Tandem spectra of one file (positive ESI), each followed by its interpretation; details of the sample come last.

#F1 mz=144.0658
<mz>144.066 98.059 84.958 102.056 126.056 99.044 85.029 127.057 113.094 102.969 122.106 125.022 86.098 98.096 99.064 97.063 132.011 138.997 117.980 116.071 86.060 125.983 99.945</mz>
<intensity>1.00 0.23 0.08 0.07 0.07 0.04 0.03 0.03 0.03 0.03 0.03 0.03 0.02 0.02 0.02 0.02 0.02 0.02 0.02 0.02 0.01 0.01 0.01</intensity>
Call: C6H10NO3+; most likely C6H9NO3 as [M+H]+. No structure assigned. Estimated probability 0.88. Elutes at 47 s.
Peaks:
  85.029 C4H5O2+ loss of C2H5NO
  86.060 C4H8NO+ loss of C2H2O2
  98.059 C5H8NO+ loss of CH2O2
  99.044 C5H7O2+ loss of CH3NO
  102.056 C4H8NO2+ loss of C2H2O
  116.071 C5H10NO2+ loss of CO
  126.056 C6H8NO2+ loss of H2O
  144.066 C6H10NO3+ (precursor)

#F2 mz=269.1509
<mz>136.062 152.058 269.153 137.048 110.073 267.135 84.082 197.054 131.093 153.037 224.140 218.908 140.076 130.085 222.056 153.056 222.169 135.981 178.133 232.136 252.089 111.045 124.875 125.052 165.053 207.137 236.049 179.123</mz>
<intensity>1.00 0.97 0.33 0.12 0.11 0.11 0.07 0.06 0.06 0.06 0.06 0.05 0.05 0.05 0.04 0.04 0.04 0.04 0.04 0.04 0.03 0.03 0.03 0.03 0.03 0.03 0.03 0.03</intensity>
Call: By mass alone: 84.082 C5H10N+. Formula candidates: C13H21N2O4+ 0.14. Elutes at 49 s.

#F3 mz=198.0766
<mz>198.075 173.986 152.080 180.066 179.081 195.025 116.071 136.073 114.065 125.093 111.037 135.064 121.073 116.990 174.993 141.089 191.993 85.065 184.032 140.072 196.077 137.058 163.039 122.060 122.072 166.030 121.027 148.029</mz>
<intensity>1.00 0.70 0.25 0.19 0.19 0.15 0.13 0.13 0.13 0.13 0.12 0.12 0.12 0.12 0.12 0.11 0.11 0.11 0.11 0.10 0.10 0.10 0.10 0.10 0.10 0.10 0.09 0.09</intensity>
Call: Losses from the precursor: H2O to 180.066, H2O + NH3 to 163.039. By mass alone: 116.071 C5H10NO2+. Elutes at 40 s.

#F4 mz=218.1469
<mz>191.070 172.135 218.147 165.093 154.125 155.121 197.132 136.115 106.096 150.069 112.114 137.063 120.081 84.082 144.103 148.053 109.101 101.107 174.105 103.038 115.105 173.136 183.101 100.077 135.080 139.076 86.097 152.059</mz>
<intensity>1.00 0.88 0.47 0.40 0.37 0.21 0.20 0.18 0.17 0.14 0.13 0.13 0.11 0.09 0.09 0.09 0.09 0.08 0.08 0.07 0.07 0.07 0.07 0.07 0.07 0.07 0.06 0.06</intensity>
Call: Not annotated. Elutes at 117 s.

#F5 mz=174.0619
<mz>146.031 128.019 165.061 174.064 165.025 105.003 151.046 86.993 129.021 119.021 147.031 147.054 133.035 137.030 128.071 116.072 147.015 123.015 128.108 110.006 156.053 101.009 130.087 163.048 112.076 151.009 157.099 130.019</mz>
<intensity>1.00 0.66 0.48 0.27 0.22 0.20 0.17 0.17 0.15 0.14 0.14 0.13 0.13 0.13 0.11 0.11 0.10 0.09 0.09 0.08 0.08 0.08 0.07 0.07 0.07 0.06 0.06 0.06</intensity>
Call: Losses from the precursor: C2H4 to 146.031, C2H6O to 128.019. Elutes at 22 s.

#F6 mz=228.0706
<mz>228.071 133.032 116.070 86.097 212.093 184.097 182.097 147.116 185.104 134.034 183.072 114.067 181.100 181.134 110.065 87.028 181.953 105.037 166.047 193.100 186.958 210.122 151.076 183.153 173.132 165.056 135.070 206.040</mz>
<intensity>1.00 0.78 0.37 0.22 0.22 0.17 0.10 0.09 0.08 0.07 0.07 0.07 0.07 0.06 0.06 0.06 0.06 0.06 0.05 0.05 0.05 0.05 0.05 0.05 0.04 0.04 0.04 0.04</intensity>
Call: By mass alone: 116.070 C5H10NO2+, 86.097 C5H12N+. Often a marker: 86.097 (leucine or isoleucine immonium); isomers are possible. Formula candidates: C10H14NO3S+ 0.17. Elutes at 105 s.

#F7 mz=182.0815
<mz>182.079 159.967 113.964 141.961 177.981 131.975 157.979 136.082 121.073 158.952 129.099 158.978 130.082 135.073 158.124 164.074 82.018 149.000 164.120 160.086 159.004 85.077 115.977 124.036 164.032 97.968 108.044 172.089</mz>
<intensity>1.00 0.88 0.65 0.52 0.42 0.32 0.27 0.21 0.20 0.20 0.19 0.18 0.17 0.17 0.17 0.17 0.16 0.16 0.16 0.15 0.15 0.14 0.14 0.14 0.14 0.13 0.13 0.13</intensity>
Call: No annotation. Elutes at 91 s.

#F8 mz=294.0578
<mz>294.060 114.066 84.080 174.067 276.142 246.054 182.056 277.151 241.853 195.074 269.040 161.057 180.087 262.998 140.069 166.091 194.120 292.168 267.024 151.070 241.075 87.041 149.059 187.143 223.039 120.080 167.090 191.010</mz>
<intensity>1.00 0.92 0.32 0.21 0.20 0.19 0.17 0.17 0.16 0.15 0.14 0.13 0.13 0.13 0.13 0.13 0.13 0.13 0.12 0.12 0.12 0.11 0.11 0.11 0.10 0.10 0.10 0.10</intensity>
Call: Losses from the precursor: CH4S to 246.054. By mass alone: 84.080 C5H10N+. Often a marker: 84.080 (lysine or pipecolate immonium); isomers are possible. Elutes at 82 s.

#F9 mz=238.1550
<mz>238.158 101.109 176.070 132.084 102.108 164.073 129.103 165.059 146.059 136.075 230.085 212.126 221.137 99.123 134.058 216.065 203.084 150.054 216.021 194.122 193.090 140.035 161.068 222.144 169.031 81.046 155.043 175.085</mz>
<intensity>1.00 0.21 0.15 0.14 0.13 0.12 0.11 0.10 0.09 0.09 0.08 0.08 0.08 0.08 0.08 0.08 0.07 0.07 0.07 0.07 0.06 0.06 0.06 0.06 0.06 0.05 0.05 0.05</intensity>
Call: By mass alone: 101.109 C5H13N2+, 81.046 C4H5N2+. Elutes at 37 s.

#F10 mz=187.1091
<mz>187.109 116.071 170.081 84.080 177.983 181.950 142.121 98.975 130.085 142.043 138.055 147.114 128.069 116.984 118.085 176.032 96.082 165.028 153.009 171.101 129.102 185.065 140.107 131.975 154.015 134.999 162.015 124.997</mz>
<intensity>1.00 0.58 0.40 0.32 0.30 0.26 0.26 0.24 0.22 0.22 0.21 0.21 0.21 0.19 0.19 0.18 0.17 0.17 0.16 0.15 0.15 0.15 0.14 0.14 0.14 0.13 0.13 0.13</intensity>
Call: Best ion formula, uncertain: C8H15N2O3+. Elutes at 31 s.

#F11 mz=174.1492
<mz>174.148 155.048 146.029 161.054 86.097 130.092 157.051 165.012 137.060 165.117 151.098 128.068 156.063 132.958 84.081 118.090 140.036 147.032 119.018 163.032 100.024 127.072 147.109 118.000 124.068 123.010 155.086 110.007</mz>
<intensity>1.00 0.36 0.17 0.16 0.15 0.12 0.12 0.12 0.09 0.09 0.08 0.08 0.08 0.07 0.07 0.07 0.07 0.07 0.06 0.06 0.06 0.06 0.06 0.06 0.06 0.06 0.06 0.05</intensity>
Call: C9H20NO2+; most likely C9H19NO2 as [M+H]+. No structure assigned. Elutes at 31 s.

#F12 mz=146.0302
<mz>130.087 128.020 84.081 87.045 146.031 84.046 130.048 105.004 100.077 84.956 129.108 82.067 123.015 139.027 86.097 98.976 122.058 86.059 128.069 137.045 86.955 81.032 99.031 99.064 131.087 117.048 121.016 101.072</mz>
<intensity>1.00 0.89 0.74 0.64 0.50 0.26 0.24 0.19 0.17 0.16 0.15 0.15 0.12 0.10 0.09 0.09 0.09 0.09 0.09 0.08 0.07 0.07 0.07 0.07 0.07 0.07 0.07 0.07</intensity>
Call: Losses from the precursor: H2O to 128.020. By mass alone: 87.045 C4H7O2+. Elutes at 17 s.

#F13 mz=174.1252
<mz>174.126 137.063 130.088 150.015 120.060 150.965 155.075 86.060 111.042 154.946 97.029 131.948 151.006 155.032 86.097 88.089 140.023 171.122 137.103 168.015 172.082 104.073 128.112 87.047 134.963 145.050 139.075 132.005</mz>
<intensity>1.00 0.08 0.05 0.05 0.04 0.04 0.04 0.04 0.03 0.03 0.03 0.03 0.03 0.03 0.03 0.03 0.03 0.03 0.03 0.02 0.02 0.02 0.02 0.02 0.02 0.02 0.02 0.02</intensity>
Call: Best ion formula, uncertain: C7H16N3O2+. This scan alone may not settle the call. Elutes at 50 s.

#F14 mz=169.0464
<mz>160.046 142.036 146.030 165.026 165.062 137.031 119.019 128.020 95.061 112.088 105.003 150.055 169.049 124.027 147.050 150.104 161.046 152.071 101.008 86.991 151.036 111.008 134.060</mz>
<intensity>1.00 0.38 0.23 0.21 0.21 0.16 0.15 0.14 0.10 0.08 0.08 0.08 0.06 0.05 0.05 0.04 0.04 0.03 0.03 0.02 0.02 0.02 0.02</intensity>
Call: Losses from the precursor: HCN to 142.036. Elutes at 21 s.

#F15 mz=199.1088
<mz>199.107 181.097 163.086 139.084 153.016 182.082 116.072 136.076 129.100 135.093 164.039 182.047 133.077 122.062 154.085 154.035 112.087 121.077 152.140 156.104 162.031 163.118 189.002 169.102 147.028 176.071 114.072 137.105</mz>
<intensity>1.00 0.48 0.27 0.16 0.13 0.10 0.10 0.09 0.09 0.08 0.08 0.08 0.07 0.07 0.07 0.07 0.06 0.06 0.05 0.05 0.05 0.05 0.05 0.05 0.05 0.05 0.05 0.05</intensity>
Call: Best ion formula, uncertain: C9H15N2O3+. Estimated probability 0.89. Elutes at 97 s.
Peaks:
  121.077 C7H9N2+ loss of C2H6O3
  133.077 C8H9N2+ loss of CH6O3
  135.093 C8H11N2+ loss of CH2O2 + H2O
  136.076 C8H10NO+ loss of CH5NO2
  156.104 C8H14NO2+ loss of HNCO
  163.086 C9H11N2O+ loss of 2 H2O
  181.097 C9H13N2O2+ loss of H2O
  182.082 C9H12NO3+ loss of NH3
  199.107 C9H15N2O3+ (precursor)

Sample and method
Organism: Mus musculus
Acquired on: maXis
Preparation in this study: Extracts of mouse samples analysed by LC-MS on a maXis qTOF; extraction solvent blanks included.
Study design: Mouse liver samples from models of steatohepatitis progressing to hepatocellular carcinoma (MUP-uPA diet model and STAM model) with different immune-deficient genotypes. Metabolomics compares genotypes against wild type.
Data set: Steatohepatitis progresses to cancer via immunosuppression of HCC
